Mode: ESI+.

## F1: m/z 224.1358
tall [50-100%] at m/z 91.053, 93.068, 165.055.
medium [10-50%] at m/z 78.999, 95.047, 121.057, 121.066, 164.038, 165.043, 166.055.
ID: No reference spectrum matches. No confident formula. RT 0.3 min.

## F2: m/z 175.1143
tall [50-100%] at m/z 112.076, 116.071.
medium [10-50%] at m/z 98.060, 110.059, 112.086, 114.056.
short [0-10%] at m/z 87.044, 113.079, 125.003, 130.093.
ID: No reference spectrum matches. No confident formula. RT 0.9 min.

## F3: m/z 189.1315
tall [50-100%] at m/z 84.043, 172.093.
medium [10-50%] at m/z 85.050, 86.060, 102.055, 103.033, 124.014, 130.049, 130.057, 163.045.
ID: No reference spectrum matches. No confident formula. Neutral losses: C3H9N to 130.057. RT 2.5 min.

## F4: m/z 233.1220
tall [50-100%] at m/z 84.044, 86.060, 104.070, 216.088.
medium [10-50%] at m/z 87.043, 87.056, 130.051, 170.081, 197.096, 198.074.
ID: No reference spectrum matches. No confident formula. By mass alone: 104.070 C4H10NO2+, 87.043 C4H7O2+, 86.060 C4H8NO+. RT 1.4 min.

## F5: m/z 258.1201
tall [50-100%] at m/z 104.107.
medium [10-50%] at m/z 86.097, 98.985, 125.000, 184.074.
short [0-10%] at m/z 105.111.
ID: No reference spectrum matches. No confident formula. By mass alone: 104.107 C5H14NO+, 86.097 C5H12N+. RT 0.7 min.

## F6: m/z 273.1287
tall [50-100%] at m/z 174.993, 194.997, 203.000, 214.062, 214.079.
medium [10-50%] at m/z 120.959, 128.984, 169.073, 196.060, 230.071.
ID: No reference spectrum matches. No confident formula. RT 2.8 min.

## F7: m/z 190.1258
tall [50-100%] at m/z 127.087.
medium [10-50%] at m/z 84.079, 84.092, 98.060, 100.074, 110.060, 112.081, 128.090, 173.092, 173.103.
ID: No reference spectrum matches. No confident formula. By mass alone: 84.079 C5H10N+. RT 0.9 min.

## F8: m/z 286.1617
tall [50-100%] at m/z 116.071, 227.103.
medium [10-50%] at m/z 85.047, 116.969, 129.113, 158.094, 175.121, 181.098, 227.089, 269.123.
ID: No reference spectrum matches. No confident formula. By mass alone: 116.071 C5H10NO2+. RT 1.6 min.

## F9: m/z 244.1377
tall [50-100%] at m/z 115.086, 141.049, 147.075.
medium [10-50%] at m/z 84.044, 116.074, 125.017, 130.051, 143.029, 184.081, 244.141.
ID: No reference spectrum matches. No confident formula. By mass alone: 147.075 C5H11N2O3+, 115.086 C5H11N2O+. RT 0.9 min.

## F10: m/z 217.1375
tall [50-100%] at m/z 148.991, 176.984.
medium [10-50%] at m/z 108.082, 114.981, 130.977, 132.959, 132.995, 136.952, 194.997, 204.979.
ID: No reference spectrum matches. No confident formula. RT 1.3 min.

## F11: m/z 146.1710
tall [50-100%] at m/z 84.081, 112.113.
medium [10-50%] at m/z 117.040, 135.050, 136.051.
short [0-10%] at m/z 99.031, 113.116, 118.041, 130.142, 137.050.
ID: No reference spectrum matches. No confident formula. RT 0.5 min.

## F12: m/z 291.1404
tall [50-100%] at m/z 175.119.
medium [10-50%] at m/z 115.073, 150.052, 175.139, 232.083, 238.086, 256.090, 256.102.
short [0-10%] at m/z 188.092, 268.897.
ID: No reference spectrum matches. Ranked ion formulas (unconfirmed): C12H23N2O4S+ (65% of fragment height). Neutral losses: H2O + NH3 to 256.102. RT 1.3 min.

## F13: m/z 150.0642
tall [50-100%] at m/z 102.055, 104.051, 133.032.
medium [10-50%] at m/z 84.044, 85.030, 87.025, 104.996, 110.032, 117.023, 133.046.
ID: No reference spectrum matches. No confident formula. By mass alone: 102.055 C4H8NO2+. RT 1.3 min.

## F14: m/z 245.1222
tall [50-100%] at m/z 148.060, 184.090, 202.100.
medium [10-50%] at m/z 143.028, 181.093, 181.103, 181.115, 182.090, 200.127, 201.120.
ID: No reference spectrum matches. No confident formula. Neutral losses: CH2O2 + H2O to 181.103. RT 1.1 min.

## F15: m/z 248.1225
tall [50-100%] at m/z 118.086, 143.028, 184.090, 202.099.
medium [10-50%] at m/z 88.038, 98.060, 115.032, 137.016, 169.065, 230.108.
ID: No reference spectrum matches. No confident formula. Neutral losses: H2O to 230.108. By mass alone: 118.086 C5H12NO2+, 88.038 C3H6NO2+. RT 0.8 min.

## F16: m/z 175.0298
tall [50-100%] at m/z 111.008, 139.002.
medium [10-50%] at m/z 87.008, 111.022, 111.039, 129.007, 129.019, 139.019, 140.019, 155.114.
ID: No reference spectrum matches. No confident formula. RT 1.6 min.

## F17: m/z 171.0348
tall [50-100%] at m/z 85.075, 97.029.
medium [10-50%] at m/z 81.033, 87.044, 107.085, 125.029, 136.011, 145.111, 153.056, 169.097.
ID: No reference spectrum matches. No confident formula. Neutral losses: CH2O2 to 125.029. RT 2.1 min.

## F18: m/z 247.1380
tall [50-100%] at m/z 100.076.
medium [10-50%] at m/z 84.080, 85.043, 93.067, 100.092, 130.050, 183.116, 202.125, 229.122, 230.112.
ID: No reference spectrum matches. No confident formula. By mass alone: 84.080 C5H10N+. RT 1.7 min.

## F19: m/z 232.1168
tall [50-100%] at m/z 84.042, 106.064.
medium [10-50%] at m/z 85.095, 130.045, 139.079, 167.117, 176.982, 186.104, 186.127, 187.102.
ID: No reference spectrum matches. No confident formula. RT 1.8 min.

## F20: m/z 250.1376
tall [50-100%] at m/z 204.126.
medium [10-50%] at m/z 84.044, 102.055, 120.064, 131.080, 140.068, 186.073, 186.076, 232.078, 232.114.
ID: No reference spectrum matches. No confident formula. By mass alone: 131.080 C5H11N2O2+, 120.064 C4H10NO3+, 102.055 C4H8NO2+. RT 1.0 min.

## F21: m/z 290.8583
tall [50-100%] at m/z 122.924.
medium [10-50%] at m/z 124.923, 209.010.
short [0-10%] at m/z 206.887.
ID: Reads as inorganic or metal-containing ion. Estimated probability 0.80. RT 0.6 min.

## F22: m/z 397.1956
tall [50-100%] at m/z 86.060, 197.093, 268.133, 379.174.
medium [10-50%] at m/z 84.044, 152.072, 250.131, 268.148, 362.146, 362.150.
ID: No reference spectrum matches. No confident formula. Neutral losses: C5H7NO3 to 268.148. By mass alone: 86.060 C4H8NO+. RT 1.6 min.

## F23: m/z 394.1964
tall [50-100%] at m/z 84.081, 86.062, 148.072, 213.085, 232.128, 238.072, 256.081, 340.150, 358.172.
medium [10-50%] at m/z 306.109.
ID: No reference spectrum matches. No confident formula. Neutral losses: 2 H2O to 358.172. By mass alone: 86.062 C4H8NO+, 84.081 C5H10N+. RT 1.3 min.

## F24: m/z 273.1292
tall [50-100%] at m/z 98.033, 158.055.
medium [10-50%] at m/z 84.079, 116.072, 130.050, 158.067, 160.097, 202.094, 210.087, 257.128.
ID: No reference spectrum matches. No confident formula. By mass alone: 116.072 C5H10NO2+, 84.079 C5H10N+. RT 0.8 min.

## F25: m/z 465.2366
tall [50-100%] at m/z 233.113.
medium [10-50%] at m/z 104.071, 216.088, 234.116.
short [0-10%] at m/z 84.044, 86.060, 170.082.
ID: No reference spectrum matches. No confident formula. By mass alone: 104.071 C4H10NO2+, 86.060 C4H8NO+. RT 1.5 min.

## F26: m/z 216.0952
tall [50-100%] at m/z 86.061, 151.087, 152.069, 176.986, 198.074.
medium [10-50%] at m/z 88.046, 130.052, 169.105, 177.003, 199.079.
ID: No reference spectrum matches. No confident formula. By mass alone: 86.061 C4H8NO+. RT 1.5 min.

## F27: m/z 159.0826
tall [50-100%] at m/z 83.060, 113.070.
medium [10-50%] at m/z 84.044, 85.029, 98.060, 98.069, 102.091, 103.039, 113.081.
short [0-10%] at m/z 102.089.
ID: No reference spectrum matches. No confident formula. RT 0.8 min.

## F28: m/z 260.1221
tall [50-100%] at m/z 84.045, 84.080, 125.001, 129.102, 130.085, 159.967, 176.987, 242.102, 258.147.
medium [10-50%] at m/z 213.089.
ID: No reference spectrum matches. No confident formula. By mass alone: 84.080 C5H10N+, 84.045 C4H6NO+. RT 1.1 min.

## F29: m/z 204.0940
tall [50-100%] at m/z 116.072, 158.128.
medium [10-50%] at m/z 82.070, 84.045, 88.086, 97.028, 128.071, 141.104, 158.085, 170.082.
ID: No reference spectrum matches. No confident formula. By mass alone: 141.104 C7H13N2O+, 88.086 C3H10N3+. RT 0.9 min.

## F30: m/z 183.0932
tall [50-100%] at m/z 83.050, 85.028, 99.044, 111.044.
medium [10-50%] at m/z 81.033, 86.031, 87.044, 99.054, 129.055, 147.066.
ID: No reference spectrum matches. No confident formula. RT 0.7 min.
